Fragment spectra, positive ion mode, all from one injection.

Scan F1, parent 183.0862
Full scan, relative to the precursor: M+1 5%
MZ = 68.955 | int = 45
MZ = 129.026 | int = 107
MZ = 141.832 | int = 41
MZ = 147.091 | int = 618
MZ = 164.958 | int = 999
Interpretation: Tentative composition C6H15O6+. Some main peaks are unassigned, so the spectrum may be mixed. Retention 4876 s. Collision energy 35.

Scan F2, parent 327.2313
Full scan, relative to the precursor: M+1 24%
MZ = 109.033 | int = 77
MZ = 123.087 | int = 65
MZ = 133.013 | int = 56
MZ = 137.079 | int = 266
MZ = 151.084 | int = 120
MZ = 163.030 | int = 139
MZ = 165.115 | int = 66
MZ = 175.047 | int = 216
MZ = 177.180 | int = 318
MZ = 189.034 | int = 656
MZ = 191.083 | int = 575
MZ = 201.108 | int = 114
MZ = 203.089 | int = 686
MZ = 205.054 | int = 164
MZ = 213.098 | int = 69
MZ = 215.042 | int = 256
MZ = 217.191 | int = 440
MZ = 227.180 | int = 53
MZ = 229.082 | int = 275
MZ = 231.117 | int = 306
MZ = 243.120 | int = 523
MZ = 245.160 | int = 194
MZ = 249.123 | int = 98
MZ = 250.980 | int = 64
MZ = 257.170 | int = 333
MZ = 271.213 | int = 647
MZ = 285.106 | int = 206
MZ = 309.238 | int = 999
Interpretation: Tentative composition C22H31O2+. A better scan would help confirm this. Some main peaks are unassigned, so the spectrum may be mixed. Retention 4871 s. Collision energy 35.

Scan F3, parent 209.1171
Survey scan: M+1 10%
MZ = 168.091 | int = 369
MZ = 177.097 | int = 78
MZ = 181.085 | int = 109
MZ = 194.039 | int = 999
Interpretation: Tentative composition C12H17O3+. Some main peaks are unassigned, so the spectrum may be mixed. Retention 4733 s. Collision energy 35.

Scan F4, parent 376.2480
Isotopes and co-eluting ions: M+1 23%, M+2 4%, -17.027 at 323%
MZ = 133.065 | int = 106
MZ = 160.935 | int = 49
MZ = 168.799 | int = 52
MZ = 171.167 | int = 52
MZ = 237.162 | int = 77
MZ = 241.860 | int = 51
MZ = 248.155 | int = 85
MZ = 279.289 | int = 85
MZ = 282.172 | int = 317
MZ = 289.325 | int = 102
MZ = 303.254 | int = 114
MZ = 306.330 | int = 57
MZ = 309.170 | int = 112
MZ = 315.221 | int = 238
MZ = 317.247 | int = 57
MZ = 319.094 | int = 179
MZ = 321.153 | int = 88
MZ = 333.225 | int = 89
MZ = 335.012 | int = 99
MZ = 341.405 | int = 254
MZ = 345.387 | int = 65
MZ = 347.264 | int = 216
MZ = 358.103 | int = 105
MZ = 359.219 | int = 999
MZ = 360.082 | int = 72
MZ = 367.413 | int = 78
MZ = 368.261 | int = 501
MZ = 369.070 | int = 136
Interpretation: Tentative composition C22H34NO4+. Retention 4728 s. Collision energy 35.

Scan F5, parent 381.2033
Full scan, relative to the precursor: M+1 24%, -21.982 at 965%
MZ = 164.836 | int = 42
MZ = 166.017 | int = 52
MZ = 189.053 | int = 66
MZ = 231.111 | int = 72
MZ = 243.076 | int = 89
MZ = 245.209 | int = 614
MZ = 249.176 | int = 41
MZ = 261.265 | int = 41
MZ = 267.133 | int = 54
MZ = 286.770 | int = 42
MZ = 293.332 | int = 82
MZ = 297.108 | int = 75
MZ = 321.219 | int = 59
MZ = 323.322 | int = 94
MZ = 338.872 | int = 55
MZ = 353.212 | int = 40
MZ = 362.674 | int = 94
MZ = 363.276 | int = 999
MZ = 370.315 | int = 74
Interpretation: Tentative composition C22H30NaO4+. This ion alone may not settle the call. Some main peaks are unassigned, so the spectrum may be mixed. Retention 4727 s. Collision energy 35.

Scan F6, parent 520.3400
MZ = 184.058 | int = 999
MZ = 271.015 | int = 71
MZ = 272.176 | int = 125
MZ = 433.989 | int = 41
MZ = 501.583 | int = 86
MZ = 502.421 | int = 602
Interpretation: Tentative composition C26H51NO7P+. A better scan would help confirm this. Retention 4828 s. Collision energy 35.

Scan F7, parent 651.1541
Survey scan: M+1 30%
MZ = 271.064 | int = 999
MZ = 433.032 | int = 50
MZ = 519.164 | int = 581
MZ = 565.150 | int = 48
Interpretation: Tentative formulas, best first: C33H33O10P2+ (score 0.18, explains 89%). Retention 4734 s. Collision energy 35.

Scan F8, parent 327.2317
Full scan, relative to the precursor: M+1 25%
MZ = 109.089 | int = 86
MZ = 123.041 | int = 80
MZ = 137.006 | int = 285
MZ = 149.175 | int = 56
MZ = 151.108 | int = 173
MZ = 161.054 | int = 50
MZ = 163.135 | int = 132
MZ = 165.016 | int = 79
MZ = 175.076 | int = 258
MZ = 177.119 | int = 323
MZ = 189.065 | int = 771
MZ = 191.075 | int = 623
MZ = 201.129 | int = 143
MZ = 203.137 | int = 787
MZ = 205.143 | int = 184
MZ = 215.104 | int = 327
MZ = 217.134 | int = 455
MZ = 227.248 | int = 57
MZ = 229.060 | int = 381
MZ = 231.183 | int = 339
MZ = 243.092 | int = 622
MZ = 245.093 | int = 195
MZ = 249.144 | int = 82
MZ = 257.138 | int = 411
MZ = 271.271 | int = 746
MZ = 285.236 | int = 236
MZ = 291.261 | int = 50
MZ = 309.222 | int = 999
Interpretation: Tentative composition C22H31O2+. Some main peaks are unassigned, so the spectrum may be mixed. Retention 4867 s. Collision energy 35.

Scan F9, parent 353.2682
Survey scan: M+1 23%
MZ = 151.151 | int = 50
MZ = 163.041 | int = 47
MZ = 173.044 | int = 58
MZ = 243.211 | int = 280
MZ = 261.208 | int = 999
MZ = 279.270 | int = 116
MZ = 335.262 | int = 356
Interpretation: Tentative composition C21H37O4+. Retention 4856 s. Collision energy 35.

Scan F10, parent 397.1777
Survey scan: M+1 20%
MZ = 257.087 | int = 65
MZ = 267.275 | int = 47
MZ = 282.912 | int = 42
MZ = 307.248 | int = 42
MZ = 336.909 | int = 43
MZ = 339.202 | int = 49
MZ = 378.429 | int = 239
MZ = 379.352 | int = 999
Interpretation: Tentative composition C22H30KO4+. This ion alone may not settle the call. Some main peaks are unassigned, so the spectrum may be mixed. Retention 4734 s. Collision energy 35.

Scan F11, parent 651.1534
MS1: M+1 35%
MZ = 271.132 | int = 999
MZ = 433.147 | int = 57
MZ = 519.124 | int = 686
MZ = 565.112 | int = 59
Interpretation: Composition C29H31O17+; not identified further. A better scan would help confirm this. Retention 4789 s. Collision energy 35.
Peaks: 271.132: C17H19O3+

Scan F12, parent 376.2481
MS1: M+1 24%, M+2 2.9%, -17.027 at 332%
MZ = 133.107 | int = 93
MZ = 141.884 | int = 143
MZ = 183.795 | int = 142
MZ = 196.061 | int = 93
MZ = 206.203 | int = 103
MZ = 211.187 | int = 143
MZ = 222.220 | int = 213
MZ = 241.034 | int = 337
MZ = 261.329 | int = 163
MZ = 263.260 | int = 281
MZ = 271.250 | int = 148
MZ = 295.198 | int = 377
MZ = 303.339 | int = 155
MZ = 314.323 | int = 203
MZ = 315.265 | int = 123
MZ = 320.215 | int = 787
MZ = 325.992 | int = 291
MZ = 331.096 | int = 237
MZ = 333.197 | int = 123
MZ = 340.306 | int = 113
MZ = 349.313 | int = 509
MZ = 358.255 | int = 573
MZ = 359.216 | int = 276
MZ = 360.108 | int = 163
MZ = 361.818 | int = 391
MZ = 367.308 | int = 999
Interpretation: Tentative composition C22H34NO4+. A better scan would help confirm this. Some main peaks are unassigned, so the spectrum may be mixed. Retention 4721 s. Collision energy 35.

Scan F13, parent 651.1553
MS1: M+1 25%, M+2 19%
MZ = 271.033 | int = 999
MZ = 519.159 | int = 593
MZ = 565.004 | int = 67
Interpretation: Composition C29H31O17+; not identified further. A better scan would help confirm this. Some main peaks are unassigned, so the spectrum may be mixed. Retention 4784 s. Collision energy 35.

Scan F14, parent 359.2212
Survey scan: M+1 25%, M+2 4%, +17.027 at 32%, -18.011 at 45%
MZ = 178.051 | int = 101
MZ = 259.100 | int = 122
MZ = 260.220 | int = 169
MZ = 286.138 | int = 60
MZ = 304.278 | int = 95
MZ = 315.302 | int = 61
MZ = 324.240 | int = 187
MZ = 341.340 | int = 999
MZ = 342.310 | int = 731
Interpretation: Tentative composition C22H31O4+. This ion alone may not settle the call. Some main peaks are unassigned, so the spectrum may be mixed. Retention 4718 s. Collision energy 35.

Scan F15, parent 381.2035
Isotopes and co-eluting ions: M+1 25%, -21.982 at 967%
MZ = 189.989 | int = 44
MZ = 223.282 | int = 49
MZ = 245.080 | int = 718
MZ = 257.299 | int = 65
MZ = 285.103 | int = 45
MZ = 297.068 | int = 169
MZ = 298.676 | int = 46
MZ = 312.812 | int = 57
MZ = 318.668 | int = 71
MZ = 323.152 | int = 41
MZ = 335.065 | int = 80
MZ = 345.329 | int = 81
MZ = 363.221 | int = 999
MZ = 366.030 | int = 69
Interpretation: Tentative composition C22H30NaO4+. This ion alone may not settle the call. Some main peaks are unassigned, so the spectrum may be mixed. Retention 4722 s. Collision energy 35.

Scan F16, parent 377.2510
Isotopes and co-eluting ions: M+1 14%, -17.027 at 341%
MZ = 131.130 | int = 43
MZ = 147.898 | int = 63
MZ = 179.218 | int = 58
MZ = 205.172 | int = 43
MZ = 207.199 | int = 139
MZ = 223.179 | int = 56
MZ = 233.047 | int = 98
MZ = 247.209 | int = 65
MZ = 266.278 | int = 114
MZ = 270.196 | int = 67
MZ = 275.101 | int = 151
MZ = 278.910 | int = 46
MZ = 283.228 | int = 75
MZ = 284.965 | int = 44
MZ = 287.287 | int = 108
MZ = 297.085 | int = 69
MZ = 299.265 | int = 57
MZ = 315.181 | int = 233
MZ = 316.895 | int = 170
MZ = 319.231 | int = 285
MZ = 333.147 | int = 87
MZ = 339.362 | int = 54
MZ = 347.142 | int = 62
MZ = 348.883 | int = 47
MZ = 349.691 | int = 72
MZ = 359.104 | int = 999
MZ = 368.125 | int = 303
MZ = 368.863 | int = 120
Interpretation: Tentative composition C22H34NO4+. The selected precursor is its M+1 isotope peak. Retention 4730 s. Collision energy 35.

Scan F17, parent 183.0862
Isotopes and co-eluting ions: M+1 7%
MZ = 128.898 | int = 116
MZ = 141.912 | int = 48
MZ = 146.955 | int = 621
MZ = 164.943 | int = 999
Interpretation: Tentative composition C6H15O6+. Some main peaks are unassigned, so the spectrum may be mixed. Retention 4758 s. Collision energy 35.

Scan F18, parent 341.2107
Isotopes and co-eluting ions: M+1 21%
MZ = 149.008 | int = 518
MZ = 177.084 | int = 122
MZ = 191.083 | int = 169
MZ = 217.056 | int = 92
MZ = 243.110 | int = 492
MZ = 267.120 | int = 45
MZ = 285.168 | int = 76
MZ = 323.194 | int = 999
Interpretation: Tentative composition C22H29O3+. Some main peaks are unassigned, so the spectrum may be mixed. Retention 4742 s. Collision energy 35.

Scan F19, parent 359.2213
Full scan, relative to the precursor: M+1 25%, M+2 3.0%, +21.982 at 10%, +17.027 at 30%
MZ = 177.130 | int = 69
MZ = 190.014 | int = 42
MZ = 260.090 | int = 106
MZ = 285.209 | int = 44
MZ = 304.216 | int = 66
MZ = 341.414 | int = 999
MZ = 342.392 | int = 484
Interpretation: Tentative composition C22H31O4+. Some main peaks are unassigned, so the spectrum may be mixed. Retention 4721 s. Collision energy 35.

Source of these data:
Listed for the study as a whole: Petroselinum crispum, blank sample
Instrument: LTQ-FT (Thermo Fisher Scientific)
Sample metadata: treatment: greenhouse grown, 15N labeled; tissue: shoot; cultivar: Paramount
Study: LC-MS analysis of parsley
Repository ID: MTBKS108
